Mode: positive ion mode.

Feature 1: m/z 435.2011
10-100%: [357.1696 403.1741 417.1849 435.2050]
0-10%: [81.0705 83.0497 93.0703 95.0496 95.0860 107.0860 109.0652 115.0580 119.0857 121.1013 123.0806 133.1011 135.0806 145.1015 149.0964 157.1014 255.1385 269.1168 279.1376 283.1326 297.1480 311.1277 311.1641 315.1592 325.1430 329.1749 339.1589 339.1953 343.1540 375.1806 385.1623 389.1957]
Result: Ion C23H31O8+, likely [M+H]+ of C23H30O8; structure open. Class: Prenol lipids. (p = 0.93). Retention time: 549 s.
Annotated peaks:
435.2050: precursor
389.1957: C22H29O6+ (CH2O2 lost)
375.1806: C21H27O6+ (C2H4O2 lost)
357.1696: C21H25O5+ (C2H6O3 lost)
343.1540: C20H23O5+ (C3H8O3 lost)
339.1953: C22H27O3+ (CH4O5 lost)
339.1589: C21H23O4+ (C2H8O4 lost)
329.1749: C20H25O4+ (C3H6O4 lost)
315.1592: C19H23O4+ (C4H8O4 lost)
311.1641: C20H23O3+ (C3H8O5 lost)
283.1326: C18H19O3+ (C5H12O5 lost)
255.1385: C17H19O2+ (C6H12O6 lost)
157.1014: C12H13+
149.0964: C10H13O+
145.1015: C11H13+
135.0806: C9H11O+
133.1011: C10H13+
123.0806: C8H11O+
121.1013: C9H13+
119.0857: C9H11+
109.0652: C7H9O+
107.0860: C8H11+
95.0860: C7H11+
95.0496: C6H7O+
93.0703: C7H9+
83.0497: C5H7O+
81.0705: C6H9+

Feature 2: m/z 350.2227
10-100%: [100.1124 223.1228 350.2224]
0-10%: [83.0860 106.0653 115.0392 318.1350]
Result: Tentative composition C22H28N3O+. (p = 0.79). Retention time: 554 s.
Annotated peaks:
350.2224: precursor
223.1228: C15H15N2+ (C7H13NO lost)
106.0653: C7H8N+
100.1124: C6H14N+

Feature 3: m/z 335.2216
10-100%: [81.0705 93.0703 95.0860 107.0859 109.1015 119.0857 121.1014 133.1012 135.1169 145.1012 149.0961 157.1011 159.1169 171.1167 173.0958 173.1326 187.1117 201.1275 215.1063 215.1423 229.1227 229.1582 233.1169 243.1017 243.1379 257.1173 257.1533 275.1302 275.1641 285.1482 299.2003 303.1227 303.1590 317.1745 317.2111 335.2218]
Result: Ion C20H31O4+, likely [M+H]+ of C20H30O4; structure open. (p = 0.73). Retention time: 563 s.
Annotated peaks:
335.2218: precursor
317.2111: C20H29O3+ (H2O lost)
299.2003: C20H27O2+ (2 H2O lost)
275.1641: C17H23O3+ (C3H8O lost)
257.1533: C17H21O2+ (C3H10O2 lost)
233.1169: C14H17O3+ (C6H14O lost)
229.1582: C16H21O+ (C4H10O3 lost)
201.1275: C14H17O+ (C6H14O3 lost)
187.1117: C13H15O+ (C7H16O3 lost)
173.1326: C13H17+ (C7H14O4 lost)
173.0958: C12H13O+ (C8H18O3 lost)
171.1167: C13H15+ (C7H16O4 lost)
159.1169: C12H15+ (C8H16O4 lost)
157.1011: C12H13+ (C8H18O4 lost)
149.0961: C10H13O+ (C10H18O3 lost)
145.1012: C11H13+ (C9H18O4 lost)
135.1169: C10H15+
133.1012: C10H13+
121.1014: C9H13+
119.0857: C9H11+
109.1015: C8H13+
107.0859: C8H11+
95.0860: C7H11+
93.0703: C7H9+
81.0705: C6H9+

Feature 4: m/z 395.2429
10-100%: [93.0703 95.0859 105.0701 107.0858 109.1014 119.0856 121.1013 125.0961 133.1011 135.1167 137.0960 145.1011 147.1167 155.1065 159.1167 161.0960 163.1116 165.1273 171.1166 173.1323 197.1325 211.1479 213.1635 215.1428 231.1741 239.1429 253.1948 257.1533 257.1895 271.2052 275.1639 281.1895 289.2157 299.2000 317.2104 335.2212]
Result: Ion C22H35O6+, likely [M+H]+ of C22H34O6; structure open. (p = 0.92). Retention time: 545 s.
Annotated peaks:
275.1639: C17H23O3+ (C5H12O3 lost)
253.1948: C19H25+ (C3H10O6 lost)
231.1741: C16H23O+ (C6H12O5 lost)
215.1428: C15H19O+ (C7H16O5 lost)
213.1635: C16H21+ (C6H14O6 lost)
211.1479: C16H19+ (C6H16O6 lost)
197.1325: C15H17+ (C7H18O6 lost)
173.1323: C13H17+
171.1166: C13H15+
165.1273: C11H17O+
163.1116: C11H15O+
161.0960: C11H13O+
159.1167: C12H15+
155.1065: C9H15O2+
147.1167: C11H15+
145.1011: C11H13+
137.0960: C9H13O+
135.1167: C10H15+
133.1011: C10H13+
125.0961: C8H13O+
121.1013: C9H13+
119.0856: C9H11+
109.1014: C8H13+
107.0858: C8H11+
105.0701: C8H9+
95.0859: C7H11+
93.0703: C7H9+

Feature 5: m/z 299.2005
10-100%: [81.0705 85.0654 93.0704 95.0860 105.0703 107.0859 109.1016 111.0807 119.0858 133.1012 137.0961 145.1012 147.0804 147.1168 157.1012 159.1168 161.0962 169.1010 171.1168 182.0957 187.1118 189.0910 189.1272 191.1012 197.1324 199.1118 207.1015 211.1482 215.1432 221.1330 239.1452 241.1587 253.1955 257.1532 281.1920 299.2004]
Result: The ion is C20H27O2+. (p = 1.00). Retention time: 546 s.
Annotated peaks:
299.2004: precursor
257.1532: C17H21O2+ (C3H6 lost)
253.1955: C19H25+ (CH2O2 lost)
241.1587: C17H21O+ (C3H6O lost)
221.1330: C17H17+ (C3H10O2 lost)
215.1432: C15H19O+ (C5H8O lost)
211.1482: C16H19+ (C4H8O2 lost)
199.1118: C14H15O+ (C6H12O lost)
197.1324: C15H17+ (C5H10O2 lost)
189.1272: C13H17O+ (C7H10O lost)
189.0910: C12H13O2+ (C8H14 lost)
187.1118: C13H15O+ (C7H12O lost)
171.1168: C13H15+ (C7H12O2 lost)
169.1010: C13H13+ (C7H14O2 lost)
161.0962: C11H13O+ (C9H14O lost)
159.1168: C12H15+ (C8H12O2 lost)
157.1012: C12H13+ (C8H14O2 lost)
147.1168: C11H15+ (C9H12O2 lost)
147.0804: C10H11O+ (C10H16O lost)
145.1012: C11H13+ (C9H14O2 lost)
137.0961: C9H13O+ (C11H14O lost)
133.1012: C10H13+ (C10H14O2 lost)
119.0858: C9H11+ (C11H16O2 lost)
111.0807: C7H11O+ (C13H16O lost)
109.1016: C8H13+ (C12H14O2 lost)
107.0859: C8H11+ (C12H16O2 lost)
105.0703: C8H9+ (C12H18O2 lost)
95.0860: C7H11+
93.0704: C7H9+
85.0654: C5H9O+
81.0705: C6H9+

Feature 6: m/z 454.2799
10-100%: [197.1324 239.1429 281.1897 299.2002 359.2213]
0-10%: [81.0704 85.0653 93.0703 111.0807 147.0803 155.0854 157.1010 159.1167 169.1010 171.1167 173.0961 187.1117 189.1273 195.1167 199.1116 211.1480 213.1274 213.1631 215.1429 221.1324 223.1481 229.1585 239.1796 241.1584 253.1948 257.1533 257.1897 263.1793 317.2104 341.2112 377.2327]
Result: Ion C24H40NO7+, likely [M+NH4]+ of C24H36O7; structure open. Retention time: 544 s.

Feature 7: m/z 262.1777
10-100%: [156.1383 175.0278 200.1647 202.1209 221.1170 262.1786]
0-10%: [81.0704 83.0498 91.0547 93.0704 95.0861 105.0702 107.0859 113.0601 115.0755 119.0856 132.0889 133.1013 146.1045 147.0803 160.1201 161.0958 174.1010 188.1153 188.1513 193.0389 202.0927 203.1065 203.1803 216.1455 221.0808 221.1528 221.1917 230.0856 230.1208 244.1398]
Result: The ion is C14H25NNaO2+. This ion alone may not settle the call. (p = 0.97). Retention time: 557 s.
Annotated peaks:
262.1786: precursor
202.1209: C11H17NNaO+ (C3H8O lost)
200.1647: C11H22NO2+ (C3H3Na lost)
161.0958: C11H13O+ (C3H12NNaO lost)
156.1383: C9H18NO+ (C5H7NaO lost)
133.1013: C10H13+ (C4H12NNaO2 lost)
119.0856: C9H11+ (C5H14NNaO2 lost)
115.0755: C6H11O2+ (C8H14NNa lost)
113.0601: C6H9O2+ (C8H16NNa lost)
107.0859: C8H11+ (C6H14NNaO2 lost)
105.0702: C8H9+ (C6H16NNaO2 lost)
95.0861: C7H11+ (C7H14NNaO2 lost)
93.0704: C7H9+ (C7H16NNaO2 lost)
91.0547: C7H7+ (C7H18NNaO2 lost)
83.0498: C5H7O+ (C9H18NNaO lost)
81.0704: C6H9+ (C8H16NNaO2 lost)

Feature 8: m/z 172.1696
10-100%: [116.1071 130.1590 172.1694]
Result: Ion C10H22NO+, likely [M+H]+ of C10H21NO; structure open. Class: Carboxylic acids and derivatives. (p = 0.99). Retention time: 545 s.
Chance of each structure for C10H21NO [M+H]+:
N,N-Dibutylacetamide, CCCCN(CCCC)C(C)=O 0.39
other 0.61
Annotated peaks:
172.1694: precursor
130.1590: C8H20N+ (C2H2O lost)
116.1071: C6H14NO+ (C4H8 lost)

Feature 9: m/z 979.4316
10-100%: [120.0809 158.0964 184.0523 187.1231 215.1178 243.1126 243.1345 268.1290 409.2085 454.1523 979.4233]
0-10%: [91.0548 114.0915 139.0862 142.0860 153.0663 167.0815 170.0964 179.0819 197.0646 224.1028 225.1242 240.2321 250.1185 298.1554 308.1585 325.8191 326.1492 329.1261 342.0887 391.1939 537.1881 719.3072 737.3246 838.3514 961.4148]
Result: Fragments with one fitting formula: 170.0964 C12H12N+, 167.0815 C8H11N2O2+, 158.0964 C11H12N+, 120.0809 C8H10N+, 91.0548 C7H7+. Possible markers: 120.0809 (phenylalanine immonium). Retention time: 555 s.

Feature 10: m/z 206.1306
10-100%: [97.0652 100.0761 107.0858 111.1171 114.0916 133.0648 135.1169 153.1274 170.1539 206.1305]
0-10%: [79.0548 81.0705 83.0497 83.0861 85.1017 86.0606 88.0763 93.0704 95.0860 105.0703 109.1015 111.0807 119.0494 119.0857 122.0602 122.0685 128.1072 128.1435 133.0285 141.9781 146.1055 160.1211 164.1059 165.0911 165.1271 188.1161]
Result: Tentative composition C10H21ClNO+. (p = 0.80). Retention time: 556 s.
Annotated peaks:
206.1305: precursor
170.1539: C10H20NO+ (HCl lost)
128.1435: C8H18N+ (C2H3ClO lost)
128.1072: C7H14NO+ (C3H7Cl lost)
114.0916: C6H12NO+ (C4H9Cl lost)
111.1171: C8H15+ (C2H6ClNO lost)
111.0807: C7H11O+ (C3H10ClN lost)
109.1015: C8H13+ (C2H8ClNO lost)
107.0858: C8H11+ (C2H10ClNO lost)
100.0761: C5H10NO+ (C5H11Cl lost)
97.0652: C6H9O+ (C4H12ClN lost)
95.0860: C7H11+ (C3H10ClNO lost)
93.0704: C7H9+ (C3H12ClNO lost)
88.0763: C4H10NO+ (C6H11Cl lost)
86.0606: C4H8NO+ (C6H13Cl lost)
83.0861: C6H11+ (C4H10ClNO lost)
83.0497: C5H7O+ (C5H14ClN lost)
81.0705: C6H9+ (C4H12ClNO lost)
79.0548: C6H7+ (C4H14ClNO lost)

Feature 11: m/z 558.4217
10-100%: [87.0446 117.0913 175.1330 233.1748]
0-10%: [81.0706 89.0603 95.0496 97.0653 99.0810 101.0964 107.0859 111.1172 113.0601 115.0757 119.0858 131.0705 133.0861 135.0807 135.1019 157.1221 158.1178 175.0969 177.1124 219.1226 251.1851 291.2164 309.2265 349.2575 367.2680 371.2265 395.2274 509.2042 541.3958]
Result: [M+NH4]+ of C27H56O10; best candidate, uncertain: PPG (9), CC(O)COC(C)COC(C)COC(C)COC(C)COC(C)COC(C)COC(C)COC(C)CO. Class: Organooxygen compounds. (p = 0.65). Retention time: 553 s.
Chance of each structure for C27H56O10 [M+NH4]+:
PPG (9), CC(O)COC(C)COC(C)COC(C)COC(C)COC(C)COC(C)COC(C)COC(C)CO 0.65
other 0.35
Annotated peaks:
541.3958: C27H57O10+ (NH3 lost)
291.2164: C15H31O5+
233.1748: C12H25O4+
175.1330: C9H19O3+
133.0861: C6H13O3+
131.0705: C6H11O3+
117.0913: C6H13O2+
115.0757: C6H11O2+
99.0810: C6H11O+
89.0603: C4H9O2+
87.0446: C4H7O2+

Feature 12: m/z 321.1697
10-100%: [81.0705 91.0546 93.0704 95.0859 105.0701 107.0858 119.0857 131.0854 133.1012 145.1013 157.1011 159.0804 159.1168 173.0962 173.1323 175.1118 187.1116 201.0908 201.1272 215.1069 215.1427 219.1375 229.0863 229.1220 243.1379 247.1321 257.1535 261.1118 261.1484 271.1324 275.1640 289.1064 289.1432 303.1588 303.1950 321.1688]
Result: Ion C18H25O5+, likely [M+H]+ of C18H24O5; structure open. (p = 0.86). Retention time: 551 s.
Annotated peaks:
321.1688: precursor
289.1432: C17H21O4+ (CH4O lost)
275.1640: C17H23O3+ (CH2O2 lost)
261.1484: C16H21O3+ (C2H4O2 lost)
261.1118: C15H17O4+ (C3H8O lost)
257.1535: C17H21O2+ (CH2O2 + H2O lost)
243.1379: C16H19O2+ (C2H6O3 lost)
229.1220: C15H17O2+ (C3H8O3 lost)
219.1375: C14H19O2+ (C4H6O3 lost)
215.1427: C15H19O+ (C3H6O4 lost)
215.1069: C14H15O2+ (C4H10O3 lost)
201.1272: C14H17O+ (C4H8O4 lost)
201.0908: C13H13O2+ (C5H12O3 lost)
187.1116: C13H15O+ (C5H10O4 lost)
175.1118: C12H15O+ (C6H10O4 lost)
173.1323: C13H17+ (C5H8O5 lost)
173.0962: C12H13O+ (C6H12O4 lost)
159.1168: C12H15+ (C6H10O5 lost)
159.0804: C11H11O+ (C7H14O4 lost)
157.1011: C12H13+ (C6H12O5 lost)
145.1013: C11H13+ (C7H12O5 lost)
133.1012: C10H13+ (C8H12O5 lost)
131.0854: C10H11+ (C8H14O5 lost)
119.0857: C9H11+
107.0858: C8H11+
105.0701: C8H9+
95.0859: C7H11+
93.0704: C7H9+
91.0546: C7H7+
81.0705: C6H9+

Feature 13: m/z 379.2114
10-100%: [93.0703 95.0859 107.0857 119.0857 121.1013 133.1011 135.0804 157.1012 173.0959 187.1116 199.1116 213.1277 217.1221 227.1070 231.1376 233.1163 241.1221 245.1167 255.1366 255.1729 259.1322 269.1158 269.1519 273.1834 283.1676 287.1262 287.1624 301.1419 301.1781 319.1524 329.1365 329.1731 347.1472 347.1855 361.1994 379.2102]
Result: Tentative composition C21H31O6+. This spectrum alone may not be enough to confirm it. Retention time: 563 s.

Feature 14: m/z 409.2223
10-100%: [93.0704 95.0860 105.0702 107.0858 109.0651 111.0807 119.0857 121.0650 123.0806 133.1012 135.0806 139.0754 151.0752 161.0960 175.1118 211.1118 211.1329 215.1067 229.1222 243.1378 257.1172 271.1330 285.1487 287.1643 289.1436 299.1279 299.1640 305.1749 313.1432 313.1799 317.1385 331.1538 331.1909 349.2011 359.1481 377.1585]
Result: Tentative composition C22H33O7+. (p = 0.81). Retention time: 561 s.
Annotated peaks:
349.2011: C20H29O5+ (C2H4O2 lost)
331.1909: C20H27O4+ (C2H6O3 lost)
331.1538: C19H23O5+ (C3H10O2 lost)
313.1799: C20H25O3+ (C2H8O4 lost)
313.1432: C19H21O4+ (C3H12O3 lost)
305.1749: C18H25O4+ (C4H8O3 lost)
299.1640: C19H23O3+ (C3H10O4 lost)
289.1436: C17H21O4+ (C5H12O3 lost)
287.1643: C18H23O3+ (C4H10O4 lost)
243.1378: C16H19O2+ (C6H14O5 lost)
229.1222: C15H17O2+ (C7H16O5 lost)
215.1067: C14H15O2+ (C8H18O5 lost)
211.1329: C12H19O3+ (C10H14O4 lost)
211.1118: C15H15O+ (C7H18O6 lost)
175.1118: C12H15O+
161.0960: C11H13O+
151.0752: C9H11O2+
139.0754: C8H11O2+
135.0806: C9H11O+
133.1012: C10H13+
123.0806: C8H11O+
121.0650: C8H9O+
119.0857: C9H11+
111.0807: C7H11O+
109.0651: C7H9O+
107.0858: C8H11+
105.0702: C8H9+
95.0860: C7H11+
93.0704: C7H9+

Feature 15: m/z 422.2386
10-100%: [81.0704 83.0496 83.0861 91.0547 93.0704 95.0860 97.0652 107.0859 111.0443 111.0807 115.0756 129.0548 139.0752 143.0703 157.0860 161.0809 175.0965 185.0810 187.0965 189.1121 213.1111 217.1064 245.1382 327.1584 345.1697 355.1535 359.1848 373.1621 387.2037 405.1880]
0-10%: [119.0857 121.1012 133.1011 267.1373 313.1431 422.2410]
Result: Ion C19H36NO9+, likely [M+NH4]+ of C19H32O9; structure open. (p = 0.97). Retention time: 562 s.
Annotated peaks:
422.2410: precursor
245.1382: C12H21O5+ (C7H15NO4 lost)
189.1121: C9H17O4+
187.0965: C9H15O4+
185.0810: C9H13O4+
175.0965: C8H15O4+
161.0809: C7H13O4+
157.0860: C8H13O3+
143.0703: C7H11O3+
139.0752: C8H11O2+
133.1011: C10H13+
129.0548: C6H9O3+
121.1012: C9H13+
119.0857: C9H11+
115.0756: C6H11O2+
111.0807: C7H11O+
111.0443: C6H7O2+
107.0859: C8H11+
97.0652: C6H9O+
95.0860: C7H11+
93.0704: C7H9+
91.0547: C7H7+
83.0861: C6H11+
83.0496: C5H7O+
81.0704: C6H9+

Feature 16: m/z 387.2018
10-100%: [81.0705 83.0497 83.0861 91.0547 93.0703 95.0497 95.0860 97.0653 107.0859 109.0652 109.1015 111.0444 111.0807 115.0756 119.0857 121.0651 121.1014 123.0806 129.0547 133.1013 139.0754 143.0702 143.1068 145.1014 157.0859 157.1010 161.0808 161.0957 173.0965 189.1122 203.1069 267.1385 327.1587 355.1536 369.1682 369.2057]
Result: Tentative formulas, best first: C19H31O8+ (93% of fragment height). The first would be C19H30O8 as [M+H]+. Under C19H31O8+: fragment formulas: 267.1385 C18H19O2+, 203.1069 C13H15O2+, 189.1122 C9H17O4+, 173.0965 C12H13O+, 161.0957 C11H13O+, 161.0808 C7H13O4+, 157.1010 C12H13+, 157.0859 C8H13O3+, 145.1014 C11H13+, 143.1068 C8H15O2+, 143.0702 C7H11O3+, 139.0754 C8H11O2+, 133.1013 C10H13+, 129.0547 C6H9O3+, 123.0806 C8H11O+, 121.1014 C9H13+, 121.0651 C8H9O+, 119.0857 C9H11+, 115.0756 C6H11O2+, 111.0807 C7H11O+, 111.0444 C6H7O2+, 109.1015 C8H13+, 109.0652 C7H9O+, 107.0859 C8H11+, 97.0653 C6H9O+, 95.0860 C7H11+, 95.0497 C6H7O+, 93.0703 C7H9+, 91.0547 C7H7+, 83.0861 C6H11+, 83.0497 C5H7O+, 81.0705 C6H9+. Retention time: 561 s.

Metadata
Organism listed for the study: Microbiota
Acquired on: Q Exactive
Method: Q Exactive
Material: coral reef dissolved organic matter
Project: 190325 TX CU18 MCSMAC MeOH H20 FA
Accession: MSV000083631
